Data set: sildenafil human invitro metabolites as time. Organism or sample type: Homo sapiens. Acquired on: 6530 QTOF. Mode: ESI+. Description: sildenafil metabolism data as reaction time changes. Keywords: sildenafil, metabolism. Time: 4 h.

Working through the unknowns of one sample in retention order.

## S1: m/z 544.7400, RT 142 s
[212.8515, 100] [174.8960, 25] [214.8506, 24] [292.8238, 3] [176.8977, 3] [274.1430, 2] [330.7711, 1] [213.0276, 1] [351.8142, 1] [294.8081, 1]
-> Likely inorganic or metal-containing ion.

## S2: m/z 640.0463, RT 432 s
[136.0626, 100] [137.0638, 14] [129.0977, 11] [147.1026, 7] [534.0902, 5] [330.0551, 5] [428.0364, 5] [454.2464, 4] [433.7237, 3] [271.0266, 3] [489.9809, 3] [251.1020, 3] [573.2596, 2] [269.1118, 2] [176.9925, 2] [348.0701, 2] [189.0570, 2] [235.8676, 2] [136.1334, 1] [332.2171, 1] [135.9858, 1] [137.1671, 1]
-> Tentatively Nc1ncnc2c1ncn2C1OC(COP(=O)(O)OP(=O)(O)OCC(O)C(O)C(O)C=O)C(O)C1OP(=O)(O)O or a related isomer (C15H24N5O17P3, [M+H]+). Likely class: Purine nucleotides.
Peak formulas, by exact mass: 147.1026: C7H15O3+
Ranked candidates for C15H24N5O17P3 [M+H]+: Nc1ncnc2c1ncn2C1OC(COP(=O)(O)OP(=O)(O)OCC(O)C(O)C(O)C=O)C(O)C1OP(=O)(O)O, p=0.13; Nc1ncnc2c1ncn2C1OC(COP(=O)(O)OP(=O)(O)OCC2OC(O)C(O)C2O)C(O)C1OP(=O)(O)O, p=0.05; ADP-ribose 2'-phosphate, Nc1ncnc2c1ncn2C1OC(COP(=O)(O)OP(=O)(O)OC2OC(CO)C(O)C2O)C(O)C1OP(=O)(O)O, p=0.03; not listed, p=0.79

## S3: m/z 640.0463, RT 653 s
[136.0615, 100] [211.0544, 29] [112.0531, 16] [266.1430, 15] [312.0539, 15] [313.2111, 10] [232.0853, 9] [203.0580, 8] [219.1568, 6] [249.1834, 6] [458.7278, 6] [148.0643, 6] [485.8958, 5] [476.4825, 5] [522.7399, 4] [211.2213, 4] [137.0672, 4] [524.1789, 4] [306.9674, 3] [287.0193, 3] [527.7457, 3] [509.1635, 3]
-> Tentative composition C15H25N5O17P3+.
Peak formulas, by exact mass: 312.0539: C15H11N3O3P+; 203.0580: C7H12N2O3P+; 136.0615: C5H6N5+
Ranked candidates for C15H24N5O17P3 [M+H]+: ADP-ribose 1''-phosphate, Nc1ncnc2c1ncn2C1OC(COP(=O)(O)OP(=O)(O)OCC2OC(OP(=O)(O)O)C(O)C2O)C(O)C1O, p=0.13; ADP-ribose 2'-phosphate, Nc1ncnc2c1ncn2C1OC(COP(=O)(O)OP(=O)(O)OC2OC(CO)C(O)C2O)C(O)C1OP(=O)(O)O, p=0.08; Nc1ncnc2c1ncn2C1OC(COP(=O)(O)OP(=O)(O)OCC2OC(O)C(O)C2O)C(O)C1OP(=O)(O)O, p=0.05; Nc1ncnc2c1ncn2C1OC(COP(=O)(OCC(O)C(O)C(C=O)OP(=O)(O)O)OP(=O)(O)O)C(O)C1O, p=0.04; Nc1ncnc2c1ncn2C1OC(COP(=O)(O)OP(=O)(O)OCC(O)C(O)C(O)C=O)C(O)C1OP(=O)(O)O, p=0.03; not listed, p=0.67

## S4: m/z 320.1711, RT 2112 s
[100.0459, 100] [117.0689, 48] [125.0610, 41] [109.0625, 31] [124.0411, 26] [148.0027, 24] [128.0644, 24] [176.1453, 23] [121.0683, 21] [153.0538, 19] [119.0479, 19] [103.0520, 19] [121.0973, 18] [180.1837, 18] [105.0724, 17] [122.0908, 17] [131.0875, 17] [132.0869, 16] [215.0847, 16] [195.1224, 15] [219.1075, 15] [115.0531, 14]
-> Tentative composition C14H26NO7+. Much of the strong signal is not assigned to this ion.

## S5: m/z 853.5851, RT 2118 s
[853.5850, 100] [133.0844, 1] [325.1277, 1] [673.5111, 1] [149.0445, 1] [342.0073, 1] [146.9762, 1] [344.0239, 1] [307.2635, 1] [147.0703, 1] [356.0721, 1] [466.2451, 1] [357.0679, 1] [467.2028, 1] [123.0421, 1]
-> Tentative composition C42H86NaO15+. This ion alone may not settle the call.
